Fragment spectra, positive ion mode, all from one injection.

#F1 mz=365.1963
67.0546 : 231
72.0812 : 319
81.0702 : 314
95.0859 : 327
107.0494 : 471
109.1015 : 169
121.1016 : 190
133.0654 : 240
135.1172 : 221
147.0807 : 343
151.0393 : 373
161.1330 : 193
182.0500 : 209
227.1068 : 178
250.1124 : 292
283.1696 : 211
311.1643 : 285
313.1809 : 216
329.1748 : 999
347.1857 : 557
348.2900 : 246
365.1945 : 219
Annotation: Neutral losses: H2O to 347.1857, 2 H2O to 329.1748, 3 H2O to 311.1643. By mass alone: 161.1330 C12H17+, 135.1172 C10H15+, 121.1016 C9H13+, 109.1015 C8H13+, 107.0494 C7H7O+, 95.0859 C7H11+, 81.0702 C6H9+, 72.0812 C4H10N+, 67.0546 C5H7+. No formula scored well. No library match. tR 3.9 min.

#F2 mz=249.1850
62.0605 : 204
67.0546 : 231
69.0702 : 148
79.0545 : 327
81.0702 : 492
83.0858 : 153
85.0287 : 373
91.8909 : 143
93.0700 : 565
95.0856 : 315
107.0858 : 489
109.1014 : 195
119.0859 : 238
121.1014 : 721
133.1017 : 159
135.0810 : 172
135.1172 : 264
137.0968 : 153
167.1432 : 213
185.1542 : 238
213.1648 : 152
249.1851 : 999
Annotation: Neutral losses: 2 H2O to 213.1648. By mass alone: 167.1432 C11H19O+, 137.0968 C9H13O+, 135.1172 C10H15+, 135.0810 C9H11O+, 133.1017 C10H13+, 121.1014 C9H13+, 119.0859 C9H11+, 109.1014 C8H13+, 107.0858 C8H11+, 95.0856 C7H11+, 93.0700 C7H9+, 85.0287 C4H5O2+, 83.0858 C6H11+, 81.0702 C6H9+, 79.0545 C6H7+, 69.0702 C5H9+, 67.0546 C5H7+. No formula scored well. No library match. tR 3.9 min.

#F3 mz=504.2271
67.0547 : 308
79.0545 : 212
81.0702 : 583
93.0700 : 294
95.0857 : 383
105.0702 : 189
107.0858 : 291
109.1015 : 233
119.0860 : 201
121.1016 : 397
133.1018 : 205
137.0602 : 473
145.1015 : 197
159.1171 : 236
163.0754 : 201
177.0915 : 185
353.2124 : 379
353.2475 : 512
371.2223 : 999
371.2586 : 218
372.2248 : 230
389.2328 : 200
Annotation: By mass alone: 159.1171 C12H15+, 145.1015 C11H13+, 137.0602 C8H9O2+, 133.1018 C10H13+, 121.1016 C9H13+, 119.0860 C9H11+, 109.1015 C8H13+, 107.0858 C8H11+, 105.0702 C8H9+, 95.0857 C7H11+, 93.0700 C7H9+, 81.0702 C6H9+, 79.0545 C6H7+, 67.0547 C5H7+. No formula scored well. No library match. tR 4.0 min.

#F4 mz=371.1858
81.0701 : 320 C6H9+
93.0699 : 296 C7H9+
95.0857 : 300 C7H11+
105.0703 : 219 C8H9+
107.0859 : 264 C8H11+
119.0858 : 271 C9H11+
121.1016 : 232 C9H13+
123.0446 : 260 C7H7O2+
131.0864 : 239 C10H11+
133.0654 : 230 C9H9O+
145.0288 : 269 C9H5O2+
145.1018 : 231 C11H13+
147.0807 : 399 C10H11O+
147.1174 : 254 C11H15+
159.1169 : 381 C12H15+
161.0966 : 228 C11H13O+
171.0811 : 246 C12H11O+
177.0550 : 999 C10H9O3+ loss of C12H18O2
178.0582 : 312
325.1812 : 242 C21H25O3+ loss of CH2O2
353.2485 : 478
355.2636 : 559
Annotation: Likely formula C22H26O5 ([M+H]+, ion C22H27O5+). Estimated probability 0.82. tR 4.1 min.

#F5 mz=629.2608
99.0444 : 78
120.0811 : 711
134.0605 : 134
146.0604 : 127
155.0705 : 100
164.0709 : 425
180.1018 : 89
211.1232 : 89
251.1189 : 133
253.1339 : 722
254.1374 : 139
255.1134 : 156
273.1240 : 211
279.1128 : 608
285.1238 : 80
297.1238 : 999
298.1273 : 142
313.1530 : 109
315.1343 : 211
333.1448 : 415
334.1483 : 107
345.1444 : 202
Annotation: By mass alone: 155.0705 C8H11O3+, 120.0811 C8H10N+, 99.0444 C5H7O2+. Often a marker: 120.0811 (phenylalanine immonium); isomers are possible. No formula scored well. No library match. tR 4.3 min.

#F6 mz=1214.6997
99.0442 : 46 C5H7O2+
141.0552 : 58 C7H9O3+
148.0737 : 191
155.0707 : 217 C8H11O3+
202.0846 : 999 C8H8N7+
203.0880 : 188
313.1527 : 248 C14H17N8O+
314.1562 : 113
315.1685 : 822 C14H19N8O+
316.1721 : 208
325.1526 : 87 C15H17N8O+
326.1559 : 45 C11H24N3O8+
327.1687 : 147 C15H19N8O+
328.1713 : 52
Annotation: Tentative composition C54H96N13O18+. Estimated probability 0.53. tR 4.5 min.

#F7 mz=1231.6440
81.0338 : 85 C5H5O+
85.0285 : 90 C4H5O2+
95.0493 : 178 C6H7O+
97.0285 : 100 C5H5O2+
99.0443 : 254 C5H7O2+
111.0444 : 181 C6H7O2+
113.0598 : 90 C6H9O2+
125.0601 : 120 C7H9O2+
127.0757 : 80 C7H11O2+
141.0551 : 177 C7H9O3+
143.0706 : 89 C7H11O3+
155.0706 : 999 C8H11O3+
156.0741 : 128
173.0814 : 124 C8H13O4+
199.0973 : 130
202.0843 : 314
213.1126 : 92 C11H17O4+
224.0663 : 440
313.1526 : 425
325.1518 : 127
335.1347 : 311
347.1341 : 120
Annotation: Tentative composition C68H88N8NaO12+. This ion alone may not settle the call. Estimated probability 0.70. tR 4.5 min.

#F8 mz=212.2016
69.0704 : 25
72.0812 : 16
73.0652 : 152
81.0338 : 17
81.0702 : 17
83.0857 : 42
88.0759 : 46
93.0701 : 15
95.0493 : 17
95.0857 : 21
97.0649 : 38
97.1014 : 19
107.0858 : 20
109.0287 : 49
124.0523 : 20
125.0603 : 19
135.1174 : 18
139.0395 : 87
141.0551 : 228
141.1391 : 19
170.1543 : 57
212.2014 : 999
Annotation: The ion is C13H26NO+. tR 4.5 min.

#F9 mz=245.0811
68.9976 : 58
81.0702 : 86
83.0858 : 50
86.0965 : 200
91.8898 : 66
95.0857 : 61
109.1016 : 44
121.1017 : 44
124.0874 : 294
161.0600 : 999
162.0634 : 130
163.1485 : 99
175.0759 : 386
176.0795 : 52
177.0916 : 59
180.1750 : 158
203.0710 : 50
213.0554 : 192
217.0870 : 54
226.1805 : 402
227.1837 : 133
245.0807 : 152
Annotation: Neutral losses: CH4O to 213.0554. By mass alone: 124.0874 C6H10N3+, 86.0965 C5H12N+, 81.0702 C6H9+. Often a marker: 86.0965 (leucine or isoleucine immonium); isomers are possible. No formula scored well. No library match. tR 4.7 min.

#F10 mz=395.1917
55.0549 : 107 C4H7+
57.0704 : 99 C4H9+
60.0813 : 137
67.0546 : 125 C5H7+
81.0701 : 172 C6H9+
85.0286 : 929 C4H5O2+
85.0649 : 166 C5H9O+
95.0494 : 247 C6H7O+
95.0857 : 155 C7H11+
99.0442 : 346 C5H7O2+
111.0806 : 104 C7H11O+
125.0601 : 170 C7H9O2+
127.0758 : 170 C7H11O2+
133.0654 : 132 C9H9O+
141.0552 : 128 C7H9O3+
147.0808 : 100 C10H11O+
151.0394 : 108 C8H7O3+
155.0706 : 999 C8H11O3+
173.0814 : 108 C8H13O4+
341.2115 : 531
342.2155 : 138
359.2219 : 176
Annotation: Tentative composition C17H31O10+. Estimated probability 0.55. tR 4.8 min.

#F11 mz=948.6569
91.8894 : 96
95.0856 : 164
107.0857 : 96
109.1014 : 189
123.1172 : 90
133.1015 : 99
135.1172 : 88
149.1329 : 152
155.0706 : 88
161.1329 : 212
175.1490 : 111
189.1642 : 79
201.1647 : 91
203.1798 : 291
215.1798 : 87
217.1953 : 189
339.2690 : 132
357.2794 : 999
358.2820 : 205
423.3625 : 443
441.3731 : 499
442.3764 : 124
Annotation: By mass alone: 161.1329 C12H17+, 155.0706 C8H11O3+, 149.1329 C11H17+, 135.1172 C10H15+, 133.1015 C10H13+, 123.1172 C9H15+, 109.1014 C8H13+, 107.0857 C8H11+, 95.0856 C7H11+. No formula scored well. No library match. tR 4.9 min.

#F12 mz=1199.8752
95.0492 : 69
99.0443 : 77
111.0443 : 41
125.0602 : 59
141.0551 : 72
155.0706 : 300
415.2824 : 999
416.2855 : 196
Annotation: By mass alone: 155.0706 C8H11O3+, 141.0551 C7H9O3+, 125.0602 C7H9O2+, 99.0443 C5H7O2+, 95.0492 C6H7O+. No formula scored well. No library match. tR 4.9 min.

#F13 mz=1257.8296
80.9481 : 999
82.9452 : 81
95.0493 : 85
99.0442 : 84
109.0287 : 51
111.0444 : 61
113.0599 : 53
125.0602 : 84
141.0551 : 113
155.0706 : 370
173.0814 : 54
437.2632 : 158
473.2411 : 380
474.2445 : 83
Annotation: By mass alone: 173.0814 C8H13O4+, 155.0706 C8H11O3+, 141.0551 C7H9O3+, 125.0602 C7H9O2+, 113.0599 C6H9O2+, 111.0444 C6H7O2+, 109.0287 C6H5O2+, 99.0442 C5H7O2+, 95.0493 C6H7O+. No formula scored well. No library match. tR 5.0 min.

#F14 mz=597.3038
67.0546 : 219 C5H7+
69.0702 : 162 C5H9+
81.0701 : 435 C6H9+
83.0857 : 167 C6H11+
95.0857 : 416 C7H11+
98.9843 : 172 H4O4P+
105.0703 : 88 C8H9+
107.0859 : 96 C8H11+
109.1014 : 251 C8H13+
119.0859 : 93 C9H11+
123.1172 : 85 C9H15+
155.0108 : 315 C3H8O5P+
180.1022 : 607
181.1053 : 96
189.8117 : 80
263.2371 : 107 C18H31O+
268.0688 : 83
306.9185 : 81
337.2736 : 999 C21H37O3+
338.2777 : 224
525.5746 : 94
589.0336 : 83
Annotation: Tentatively the lipid LPI 18:2 (C27H49O12P, [M+H]+). Estimated probability 0.60. tR 5.1 min.

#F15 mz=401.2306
81.0701 : 50 C6H9+
85.0285 : 80 C4H5O2+
91.8897 : 49
95.0857 : 48 C7H11+
99.0442 : 47 C5H7O2+
105.0703 : 37 C8H9+
109.1013 : 35 C8H13+
111.0442 : 41 C6H7O2+
119.0859 : 37 C9H11+
121.1015 : 60 C9H13+
123.1169 : 33 C9H15+
155.0701 : 42 C8H11O3+
159.1169 : 42 C12H15+
183.1180 : 32 C14H15+
199.0974 : 35 C10H15O4+
201.1129 : 35 C10H17O4+
361.2332 : 82
365.2087 : 80
383.2197 : 436 C22H32NaO4+ loss of H2O
383.3317 : 43
384.2229 : 58
401.2302 : 999 C22H34NaO5+ (precursor)
Annotation: Tentative composition C22H34NaO5+. Estimated probability 0.80. tR 5.1 min.

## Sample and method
Species: Homo sapiens
Mass spectrometer: Q Exactive
Preparation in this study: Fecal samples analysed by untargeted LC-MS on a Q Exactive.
Clinical group: inflammatory bowel disease
Material: feces
Data set: IBD Stool Samples Metabolomics
